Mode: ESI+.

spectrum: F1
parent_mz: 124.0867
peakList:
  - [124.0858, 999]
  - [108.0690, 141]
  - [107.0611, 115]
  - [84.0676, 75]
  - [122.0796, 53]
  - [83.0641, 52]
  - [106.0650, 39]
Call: Ion formula C6H10N3+; adduct and structure open. A better scan would help confirm this. Estimated probability 0.97. Retention 12.2 min.
Annotated peaks: 108.0690 C6H8N2+•; 107.0611 C6H7N2+ (NH3 lost)

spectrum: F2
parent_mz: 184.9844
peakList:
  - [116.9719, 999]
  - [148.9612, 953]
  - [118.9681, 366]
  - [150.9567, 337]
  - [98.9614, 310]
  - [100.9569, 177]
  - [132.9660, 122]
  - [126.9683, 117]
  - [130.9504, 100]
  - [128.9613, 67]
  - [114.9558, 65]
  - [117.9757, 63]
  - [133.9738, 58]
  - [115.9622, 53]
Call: Likely inorganic or metal-containing ion. Estimated probability 0.80. Retention 12.2 min.

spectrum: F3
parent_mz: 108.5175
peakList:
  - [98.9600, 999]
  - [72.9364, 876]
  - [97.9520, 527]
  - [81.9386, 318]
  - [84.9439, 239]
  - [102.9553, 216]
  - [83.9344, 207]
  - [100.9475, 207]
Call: Likely inorganic or metal-containing ion. Estimated probability 0.80. Retention 12.2 min.

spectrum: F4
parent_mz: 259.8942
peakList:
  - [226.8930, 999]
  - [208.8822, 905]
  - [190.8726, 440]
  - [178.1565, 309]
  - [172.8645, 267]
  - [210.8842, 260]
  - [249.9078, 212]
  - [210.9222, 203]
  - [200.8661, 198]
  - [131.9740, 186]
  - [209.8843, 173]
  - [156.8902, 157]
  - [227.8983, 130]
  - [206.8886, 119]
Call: Likely inorganic or metal-containing ion. Estimated probability 0.80. Retention 12.2 min.

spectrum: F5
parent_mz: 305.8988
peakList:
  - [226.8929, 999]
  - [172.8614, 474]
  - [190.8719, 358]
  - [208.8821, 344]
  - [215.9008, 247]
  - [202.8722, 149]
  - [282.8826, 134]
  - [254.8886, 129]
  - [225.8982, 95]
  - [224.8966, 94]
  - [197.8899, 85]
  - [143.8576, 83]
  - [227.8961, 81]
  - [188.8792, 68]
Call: Likely inorganic or metal-containing ion. Estimated probability 0.80. Retention 12.4 min.

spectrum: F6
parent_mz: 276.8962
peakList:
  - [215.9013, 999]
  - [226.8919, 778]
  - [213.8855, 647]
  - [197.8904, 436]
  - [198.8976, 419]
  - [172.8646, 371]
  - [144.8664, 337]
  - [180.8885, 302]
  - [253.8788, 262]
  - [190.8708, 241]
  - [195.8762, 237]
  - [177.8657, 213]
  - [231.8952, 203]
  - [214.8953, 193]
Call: Likely inorganic or metal-containing ion. Estimated probability 0.80. Retention 12.4 min.

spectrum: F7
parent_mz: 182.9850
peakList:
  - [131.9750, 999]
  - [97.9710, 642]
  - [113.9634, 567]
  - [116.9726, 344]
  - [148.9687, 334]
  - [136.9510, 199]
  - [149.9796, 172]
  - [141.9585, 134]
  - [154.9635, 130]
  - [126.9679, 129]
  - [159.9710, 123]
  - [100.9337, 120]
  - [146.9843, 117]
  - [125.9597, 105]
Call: Likely inorganic or metal-containing ion. Estimated probability 0.80. Retention 12.4 min.

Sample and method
Sample origin: Homo sapiens
MS platform: maXis
Material: breast milk
Method: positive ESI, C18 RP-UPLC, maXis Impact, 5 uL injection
Extract: methanol-water (4:1)
Clinical group: healthy
